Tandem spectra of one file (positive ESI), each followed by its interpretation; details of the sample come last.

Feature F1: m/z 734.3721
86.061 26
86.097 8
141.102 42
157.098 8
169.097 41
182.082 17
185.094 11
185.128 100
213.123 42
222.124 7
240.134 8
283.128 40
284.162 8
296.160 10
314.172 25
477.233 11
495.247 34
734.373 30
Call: By mass alone: 169.097 C8H13N2O2+, 157.098 C7H13N2O2+, 141.102 C7H13N2O+, 86.061 C4H8NO+. tR 3.6 min.

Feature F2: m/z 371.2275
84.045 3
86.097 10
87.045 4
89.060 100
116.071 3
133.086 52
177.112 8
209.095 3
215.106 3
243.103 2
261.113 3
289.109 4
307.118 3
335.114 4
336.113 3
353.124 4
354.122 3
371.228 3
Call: Tentatively Octaethylene glycol, OCCOCCOCCOCCOCCOCCOCCOCCO (C16H34O9, [M+H]+). Estimated probability 0.63. tR 3.6 min.
Structure candidates for C16H34O9 [M+H]+, most likely first: Octaethylene glycol, OCCOCCOCCOCCOCCOCCOCCOCCO (0.63); other (0.37)
Peak assignments: m/z 89.060 C4H9O2+; m/z 133.086 C6H13O3+; m/z 177.112 C8H17O4+ (C8H18O5 lost); m/z 371.228 precursor

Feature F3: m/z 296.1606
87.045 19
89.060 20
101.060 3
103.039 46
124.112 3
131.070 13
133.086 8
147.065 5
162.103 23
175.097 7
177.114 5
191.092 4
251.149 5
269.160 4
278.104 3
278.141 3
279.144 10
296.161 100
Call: Ion formula probably C14H22N3O4+. This spectrum alone may not be enough to confirm it. Estimated probability 0.66. tR 3.6 min.
Structure candidates for C14H18N2O4 [M+NH4]+, most likely first: tyrosyl-proline, NC(Cc1ccc(O)cc1)C(=O)N1CCCC1C(=O)O (0.10); prolyltyrosine, O=C(O)C(Cc1ccc(O)cc1)NC(=O)C1CCCN1 (0.03); other (0.87)
Peak assignments: m/z 87.045 C4H7O2+; m/z 101.060 C5H9O2+ (C9H13N3O2 lost); m/z 103.039 C4H7O3+ (C10H15N3O lost); m/z 124.112 C8H14N+ (C6H8N2O4 lost); m/z 131.070 C6H11O3+ (C8H11N3O lost); m/z 147.065 C6H11O4+ (C8H11N3 lost); m/z 162.103 C9H12N3+ (C5H10O4 lost); m/z 175.097 C8H15O4+ (C6H7N3 lost); m/z 296.161 precursor

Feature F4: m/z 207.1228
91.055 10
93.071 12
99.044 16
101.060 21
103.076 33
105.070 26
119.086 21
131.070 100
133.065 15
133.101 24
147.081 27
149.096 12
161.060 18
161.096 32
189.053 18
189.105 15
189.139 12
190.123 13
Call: Ion formula probably C9H19O5+. Estimated probability 0.79. tR 3.6 min.
Structure candidates for C9H18O5 [M+H]+, most likely first: 2-(2-hydroxypropoxy)propyl 2-hydroxypropanoate, CC(O)COC(C)COC(=O)C(C)O (0.13); CC(O)COCC(C)OC(=O)C(C)O (in silico) (0.05); other (0.82)
Peak assignments: m/z 91.055 C7H7+ (C2H12O5 lost); m/z 93.071 C7H9+ (C2H10O5 lost); m/z 99.044 C5H7O2+ (C4H12O3 lost); m/z 101.060 C5H9O2+ (C4H10O3 lost); m/z 103.076 C5H11O2+ (C4H8O3 lost); m/z 105.070 C8H9+ (CH10O5 lost); m/z 131.070 C6H11O3+ (C3H8O2 lost)

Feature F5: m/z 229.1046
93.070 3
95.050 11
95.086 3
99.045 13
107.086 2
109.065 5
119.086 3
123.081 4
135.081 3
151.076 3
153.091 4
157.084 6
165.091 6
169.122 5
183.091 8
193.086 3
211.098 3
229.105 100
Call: Ion formula probably C9H18NaO5+. This ion alone may not settle the call. Estimated probability 0.71. tR 3.7 min.
Peak assignments: m/z 93.070 C7H9+ (C2H9NaO5 lost); m/z 95.050 C6H7O+ (C3H11NaO4 lost); m/z 95.086 C7H11+ (C2H7NaO5 lost); m/z 99.045 C5H7O2+ (C4H11NaO3 lost); m/z 107.086 C8H11+ (CH7NaO5 lost); m/z 109.065 C7H9O+ (C2H9NaO4 lost); m/z 119.086 C9H11+ (H7NaO5 lost); m/z 123.081 C8H11O+ (CH7NaO4 lost); m/z 135.081 C9H11O+ (H7NaO4 lost); m/z 151.076 C9H11O2+ (H7NaO3 lost); m/z 153.091 C9H13O2+ (H5NaO3 lost); m/z 157.084 C6H14NaO3+ (C3H4O2 lost); m/z 229.105 precursor

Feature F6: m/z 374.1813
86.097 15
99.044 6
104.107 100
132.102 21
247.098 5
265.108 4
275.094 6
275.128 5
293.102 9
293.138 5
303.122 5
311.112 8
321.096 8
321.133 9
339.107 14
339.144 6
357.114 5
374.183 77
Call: Ranked ion formulas (unconfirmed): C17H28NO8+ (66% of fragment height). If C17H28NO8+: fragment formulas: 339.144 C17H23O7+, 321.133 C17H21O6+, 293.138 C16H21O5+, 293.102 C15H17O6+, 275.128 C16H19O4+, 247.098 C14H15O4+, 99.044 C5H7O2+. tR 3.7 min.

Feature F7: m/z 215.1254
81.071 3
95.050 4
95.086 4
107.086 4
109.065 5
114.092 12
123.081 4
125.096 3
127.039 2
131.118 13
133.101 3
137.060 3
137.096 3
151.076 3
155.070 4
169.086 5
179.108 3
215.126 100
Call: The ion is C9H20NaO4+. This ion alone may not settle the call. tR 3.8 min.

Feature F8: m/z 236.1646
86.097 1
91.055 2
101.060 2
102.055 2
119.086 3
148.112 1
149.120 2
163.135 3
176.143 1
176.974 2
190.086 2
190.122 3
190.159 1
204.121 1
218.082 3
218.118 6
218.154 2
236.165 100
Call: Ion C14H22NO2+, likely [M+H]+ of C14H21NO2; structure open. Estimated probability 0.84. tR 3.8 min.
Structure candidates for C14H21NO2 [M+H]+, most likely first: 3-methyl-2-(1-phenylpropan-2-ylamino)butanoic acid, CC(Cc1ccccc1)NC(C(=O)O)C(C)C (0.20); CC(CC(=O)O)NC(C)(C)Cc1ccccc1 (0.07); CCC(NC(C)(C)Cc1ccccc1)C(=O)O (0.04); other (0.69)
Peak assignments: m/z 86.097 C5H12N+ (C9H10O2 lost); m/z 91.055 C7H7+ (C7H15NO2 lost); m/z 101.060 C5H9O2+ (C9H13N lost); m/z 102.055 C4H8NO2+ (C10H14 lost); m/z 119.086 C9H11+ (C5H11NO2 lost); m/z 148.112 C10H14N+ (C4H8O2 lost); m/z 149.120 C10H15N+•; m/z 163.135 C11H17N+•; m/z 176.143 C12H18N+ (C2H4O2 lost); m/z 190.122 C12H16NO+ (C2H6O lost); m/z 190.159 C13H20N+ (CH2O2 lost); m/z 218.154 C14H20NO+ (H2O lost); m/z 236.165 precursor

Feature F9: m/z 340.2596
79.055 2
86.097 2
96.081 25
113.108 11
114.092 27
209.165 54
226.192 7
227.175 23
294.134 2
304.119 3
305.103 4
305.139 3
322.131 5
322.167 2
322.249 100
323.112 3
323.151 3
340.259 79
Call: Tentatively O=C1CCCCCNC(=O)CCCCCNC(=O)CCCCCN1 (C18H33N3O3, [M+H]+). Class: Lactams. Estimated probability 0.69. tR 3.9 min.
Structure candidates, most likely first: O=C1CCCCCNC(=O)CCCCCNC(=O)CCCCCN1 as [M+H]+ (0.69); 6-[6-(6-aminohexanoylamino)hexanoylamino]hexanoic acid, NCCCCCC(=O)NCCCCCC(=O)NCCCCCC(=O)O as [M+H-H2O]+ (0.03); other (0.28)
Peak assignments: m/z 96.081 C6H10N+; m/z 113.108 C6H13N2+; m/z 114.092 C6H12NO+; m/z 209.165 C12H21N2O+ (C6H13NO2 lost); m/z 226.192 C12H24N3O+ (C6H10O2 lost); m/z 227.175 C12H23N2O2+ (C6H11NO lost); m/z 322.249 C18H32N3O2+ (H2O lost); m/z 340.259 precursor

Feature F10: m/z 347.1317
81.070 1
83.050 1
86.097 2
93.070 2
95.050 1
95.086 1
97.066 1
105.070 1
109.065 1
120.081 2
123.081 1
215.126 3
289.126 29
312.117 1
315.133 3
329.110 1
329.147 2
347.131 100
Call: Ion C13H24NaO9+, likely [M+Na]+ of C13H24O9; structure open. This ion alone may not settle the call. Estimated probability 0.74. tR 3.9 min.
Peak assignments: m/z 93.070 C7H9+; m/z 123.081 C8H11O+; m/z 215.126 C9H20NaO4+ (C4H4O5 lost); m/z 289.126 C11H22NaO7+ (C2H2O2 lost); m/z 347.131 precursor

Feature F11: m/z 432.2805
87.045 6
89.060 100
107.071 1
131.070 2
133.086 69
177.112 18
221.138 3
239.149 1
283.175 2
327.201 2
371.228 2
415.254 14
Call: [M+NH4]+ of C18H38O10, probably Nonaethylene glycol, OCCOCCOCCOCCOCCOCCOCCOCCOCCO. Class: Organooxygen compounds. Estimated probability 0.88. tR 3.9 min.
Structure candidates for C18H38O10 [M+NH4]+, most likely first: Nonaethylene glycol, OCCOCCOCCOCCOCCOCCOCCOCCOCCO (0.88); other (0.12)
Peak assignments: m/z 87.045 C4H7O2+; m/z 89.060 C4H9O2+; m/z 133.086 C6H13O3+; m/z 177.112 C8H17O4+; m/z 415.254 C18H39O10+ (NH3 lost)

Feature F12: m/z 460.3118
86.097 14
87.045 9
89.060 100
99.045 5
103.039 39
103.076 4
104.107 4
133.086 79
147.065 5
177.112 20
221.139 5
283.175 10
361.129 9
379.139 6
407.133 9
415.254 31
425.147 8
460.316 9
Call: Ion C20H46NO10+, likely [M+NH4]+ of C20H42O10; structure open. Class: Organooxygen compounds. Estimated probability 0.89. tR 3.9 min.
Peak assignments: m/z 87.045 C4H7O2+; m/z 89.060 C4H9O2+; m/z 99.045 C5H7O2+; m/z 103.039 C4H7O3+; m/z 103.076 C5H11O2+; m/z 133.086 C6H13O3+; m/z 147.065 C6H11O4+; m/z 177.112 C8H17O4+; m/z 221.139 C10H21O5+; m/z 283.175 C12H27O7+ (C8H19NO3 lost); m/z 415.254 C18H39O10+ (C2H7N lost); m/z 460.316 precursor

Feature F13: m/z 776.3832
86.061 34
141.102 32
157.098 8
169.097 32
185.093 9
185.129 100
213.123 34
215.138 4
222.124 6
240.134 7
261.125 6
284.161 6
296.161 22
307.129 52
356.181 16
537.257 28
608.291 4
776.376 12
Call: By mass alone: 169.097 C8H13N2O2+, 141.102 C7H13N2O+, 86.061 C4H8NO+. tR 4.0 min.

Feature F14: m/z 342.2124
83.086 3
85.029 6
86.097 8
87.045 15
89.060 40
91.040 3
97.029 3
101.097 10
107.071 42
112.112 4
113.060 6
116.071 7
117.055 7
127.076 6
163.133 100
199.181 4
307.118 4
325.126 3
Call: Likely CCCCOCCOCCOC1OC(CO)C(O)C(O)C1O or a close isomer (C14H28O8, [M+NH4]+). Class: Organooxygen compounds. Estimated probability 0.72. tR 4.1 min.
Structure candidates for C14H28O8 [M+NH4]+, most likely first: CCCCOCCOCCOC1OC(CO)C(O)C(O)C1O (0.72); other (0.28)
Peak assignments: m/z 85.029 C4H5O2+; m/z 87.045 C4H7O2+; m/z 89.060 C4H9O2+; m/z 101.097 C6H13O+; m/z 107.071 C4H11O3+; m/z 113.060 C6H9O2+; m/z 117.055 C5H9O3+; m/z 127.076 C7H11O2+; m/z 163.133 C8H19O3+ (C6H13NO5 lost)

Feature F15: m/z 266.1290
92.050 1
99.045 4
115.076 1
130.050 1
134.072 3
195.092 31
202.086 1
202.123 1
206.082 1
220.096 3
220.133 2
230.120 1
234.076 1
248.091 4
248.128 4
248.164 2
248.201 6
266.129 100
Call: Ion formula probably C16H16N3O+. This spectrum alone may not be enough to confirm it. Estimated probability 0.64. tR 4.1 min.
Peak assignments: m/z 134.072 C7H8N3+ (C9H8O lost); m/z 195.092 C13H11N2+ (C3H5NO lost); m/z 266.129 precursor

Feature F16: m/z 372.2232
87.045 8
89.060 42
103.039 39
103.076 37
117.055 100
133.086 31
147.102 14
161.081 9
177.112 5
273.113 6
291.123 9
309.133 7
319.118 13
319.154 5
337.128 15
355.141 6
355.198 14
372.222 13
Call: [M+NH4]+ of C15H30O9; a weak lead is COC(=O)COCCOCCOCCOCCOCCOCCO or something close to it. Class: Carboxylic acids and derivatives. Estimated probability 0.51. tR 4.1 min.
Structure candidates for C15H30O9 [M+NH4]+, most likely first: COC(=O)COCCOCCOCCOCCOCCOCCO (0.17); O=C(O)CCOCCOCCOCCOCCOCCOCCO (0.04); other (0.79)
Peak assignments: m/z 87.045 C4H7O2+; m/z 89.060 C4H9O2+; m/z 103.039 C4H7O3+; m/z 103.076 C5H11O2+; m/z 117.055 C5H9O3+; m/z 133.086 C6H13O3+; m/z 147.102 C7H15O3+; m/z 161.081 C7H13O4+; m/z 177.112 C8H17O4+ (C7H17NO5 lost); m/z 355.198 C15H31O9+ (NH3 lost); m/z 372.222 precursor

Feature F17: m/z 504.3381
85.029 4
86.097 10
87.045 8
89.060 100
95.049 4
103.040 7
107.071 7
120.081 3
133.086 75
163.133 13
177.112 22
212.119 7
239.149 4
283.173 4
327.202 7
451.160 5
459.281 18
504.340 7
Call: Tentatively CCOCCOCCOCCOCCOCCOCCOCCOCCOCCOCCO (C22H46O11, [M+NH4]+). Class: Organooxygen compounds. Estimated probability 0.61. tR 4.1 min.
Structure candidates for C22H46O11 [M+NH4]+, most likely first: CCOCCOCCOCCOCCOCCOCCOCCOCCOCCOCCO (0.61); OCCOCCOCCOCCOCCCCOCCOCCOCCOCCOCCO (0.03); other (0.36)
Peak assignments: m/z 87.045 C4H7O2+; m/z 89.060 C4H9O2+; m/z 103.040 C4H7O3+; m/z 107.071 C4H11O3+; m/z 133.086 C6H13O3+; m/z 163.133 C8H19O3+; m/z 177.112 C8H17O4+; m/z 239.149 C10H23O6+; m/z 327.202 C14H31O8+ (C8H19NO3 lost); m/z 459.281 C20H43O11+ (C2H7N lost); m/z 504.340 precursor

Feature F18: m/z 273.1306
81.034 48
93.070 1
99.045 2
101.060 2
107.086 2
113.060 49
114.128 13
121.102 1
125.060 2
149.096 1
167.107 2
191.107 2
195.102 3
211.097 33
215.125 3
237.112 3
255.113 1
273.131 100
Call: Ion formula probably C11H22NaO6+. Estimated probability 0.59. tR 4.2 min.
Peak assignments: m/z 81.034 C5H5O+ (C6H17NaO5 lost); m/z 113.060 C6H9O2+ (C5H13NaO4 lost); m/z 195.102 C11H15O3+ (H7NaO3 lost); m/z 273.131 precursor

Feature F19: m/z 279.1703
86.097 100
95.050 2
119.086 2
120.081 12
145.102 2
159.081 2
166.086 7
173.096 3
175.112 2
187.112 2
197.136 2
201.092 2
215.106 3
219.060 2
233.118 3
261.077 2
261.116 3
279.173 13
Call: [M+H]+ of C15H22N2O3; a weak lead is H-Leu-Phe-OH, CC(C)CC(N)C(=O)NC(Cc1ccccc1)C(=O)O or something close to it. Class: Carboxylic acids and derivatives. Estimated probability 0.58. tR 4.2 min.
Structure candidates for C15H22N2O3 [M+H]+, most likely first: H-Leu-Phe-OH, CC(C)CC(N)C(=O)NC(Cc1ccccc1)C(=O)O (0.26); H-Ile-Phe, CCC(C)C(N)C(=O)NC(Cc1ccccc1)C(=O)O (0.07); other (0.67)
Peak assignments: m/z 86.097 C5H12N+ (C10H11NO3 lost); m/z 120.081 C8H10N+ (C7H13NO3 lost); m/z 166.086 C9H12NO2+ (C6H11NO lost); m/z 279.173 precursor

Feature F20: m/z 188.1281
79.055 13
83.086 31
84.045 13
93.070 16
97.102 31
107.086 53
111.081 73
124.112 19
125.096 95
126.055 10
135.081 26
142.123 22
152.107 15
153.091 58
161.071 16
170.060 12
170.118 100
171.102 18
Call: Tentatively 9-amino-9-oxononanoic acid, NC(=O)CCCCCCCC(=O)O (C9H17NO3, [M+H]+). Class: Fatty Acyls. Estimated probability 0.51. tR 4.2 min.
Structure candidates for C9H17NO3 [M+H]+, most likely first: 9-amino-9-oxononanoic acid, NC(=O)CCCCCCCC(=O)O (0.51); 8-amino-7-oxononanoic acid, CC(N)C(=O)CCCCCC(=O)O (0.07); 8-amino-2-methyl-8-oxooctanoic acid, CC(CCCCCC(N)=O)C(=O)O (0.05); other (0.37)
Peak assignments: m/z 79.055 C6H7+ (C3H11NO3 lost); m/z 83.086 C6H11+ (C3H7NO3 lost); m/z 84.045 C4H6NO+ (C5H12O2 lost); m/z 93.070 C7H9+ (C2H9NO3 lost); m/z 97.102 C7H13+ (C2H5NO3 lost); m/z 107.086 C8H11+ (CH7NO3 lost); m/z 111.081 C7H11O+ (C2H7NO2 lost); m/z 124.112 C8H14N+ (CH2O2 + H2O lost); m/z 125.096 C8H13O+ (CH5NO2 lost); m/z 126.055 C6H8NO2+ (C3H10O lost); m/z 135.081 C9H11O+ (2 H2O + NH3 lost); m/z 142.123 C8H16NO+ (CH2O2 lost); m/z 152.107 C9H14NO+ (2 H2O lost); m/z 153.091 C9H13O2+ (H2O + NH3 lost); m/z 170.118 C9H16NO2+ (H2O lost); m/z 171.102 C9H15O3+ (NH3 lost)

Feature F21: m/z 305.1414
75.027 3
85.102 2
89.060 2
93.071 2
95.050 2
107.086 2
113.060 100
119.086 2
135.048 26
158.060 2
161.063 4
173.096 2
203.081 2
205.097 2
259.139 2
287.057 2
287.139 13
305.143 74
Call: Ion formula probably C14H25O5S+. Estimated probability 0.76. tR 4.2 min.
Peak assignments: m/z 113.060 C6H9O2+ (C8H16O3S lost); m/z 135.048 C5H11O2S+ (C9H14O3 lost); m/z 305.143 precursor

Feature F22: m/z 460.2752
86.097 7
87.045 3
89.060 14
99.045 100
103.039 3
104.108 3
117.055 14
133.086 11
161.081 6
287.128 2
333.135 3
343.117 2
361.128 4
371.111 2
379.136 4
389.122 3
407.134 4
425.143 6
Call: Ion C19H42NO11+, likely [M+NH4]+ of C19H38O11; structure open. Estimated probability 0.85. tR 4.2 min.
Structure candidates for C19H38O11 [M+NH4]+, most likely first: O=C(O)CCOCCOCCOCCOCCOCCOCCOCCOCCO (0.30); O=C(CCOCCOCCOCCOCCOCCOCCOCCO)OCCO (in silico) (0.08); other (0.62)
Peak assignments: m/z 89.060 C4H9O2+; m/z 99.045 C5H7O2+; m/z 117.055 C5H9O3+; m/z 133.086 C6H13O3+; m/z 161.081 C7H13O4+

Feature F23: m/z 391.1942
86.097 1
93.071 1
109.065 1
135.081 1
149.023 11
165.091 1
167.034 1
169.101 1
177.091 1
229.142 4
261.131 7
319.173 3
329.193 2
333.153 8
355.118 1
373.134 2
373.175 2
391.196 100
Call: Losses from the precursor: C6H10O5 to 229.142. By mass alone: 169.101 C13H13+, 135.081 C9H11O+, 109.065 C7H9O+, 93.071 C7H9+, 86.097 C5H12N+. tR 4.3 min.

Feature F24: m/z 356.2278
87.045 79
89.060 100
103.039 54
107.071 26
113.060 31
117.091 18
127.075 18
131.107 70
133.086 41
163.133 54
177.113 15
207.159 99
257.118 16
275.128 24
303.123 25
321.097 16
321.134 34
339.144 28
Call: Ion C15H34NO8+, likely [M+NH4]+ of C15H30O8; structure open. Estimated probability 0.81. tR 4.3 min.
Peak assignments: m/z 87.045 C4H7O2+; m/z 89.060 C4H9O2+; m/z 103.039 C4H7O3+; m/z 107.071 C4H11O3+; m/z 113.060 C6H9O2+; m/z 117.091 C6H13O2+; m/z 127.075 C7H11O2+; m/z 131.107 C7H15O2+; m/z 133.086 C6H13O3+; m/z 163.133 C8H19O3+ (C7H15NO5 lost); m/z 177.113 C8H17O4+ (C7H17NO4 lost); m/z 207.159 C10H23O4+ (C5H11NO4 lost)

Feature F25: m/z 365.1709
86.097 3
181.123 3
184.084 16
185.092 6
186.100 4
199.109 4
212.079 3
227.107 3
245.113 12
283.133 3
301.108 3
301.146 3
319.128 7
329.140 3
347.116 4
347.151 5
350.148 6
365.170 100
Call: By mass alone: 86.097 C5H12N+. tR 4.4 min.

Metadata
Source given for the study: environmental samples
MS platform: Q Exactive
Preparation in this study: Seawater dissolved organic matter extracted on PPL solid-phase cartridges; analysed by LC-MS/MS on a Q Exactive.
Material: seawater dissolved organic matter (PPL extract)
Setting: coastal survey (SMART)
Extract: PPL solid phase extraction
Dataset: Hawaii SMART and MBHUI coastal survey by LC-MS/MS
